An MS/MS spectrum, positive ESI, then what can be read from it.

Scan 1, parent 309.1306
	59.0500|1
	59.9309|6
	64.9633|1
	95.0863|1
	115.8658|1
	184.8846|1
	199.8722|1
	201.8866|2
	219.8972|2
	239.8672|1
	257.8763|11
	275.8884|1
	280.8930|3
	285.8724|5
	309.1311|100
Tentative composition C14H22NaO6+. Another ion of the same compound would help confirm this. Elutes at 299 s.

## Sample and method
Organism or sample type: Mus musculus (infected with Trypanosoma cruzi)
Instrument: Q Exactive
Material: blood plasma
Health: chronic Chagas disease
Treatment: untreated
Latitude and longitude as deposited: 35.19 N, 97.44 W
Extract: methanol (100%)
Method: polar C18, positive mode, Q Exactive
Title: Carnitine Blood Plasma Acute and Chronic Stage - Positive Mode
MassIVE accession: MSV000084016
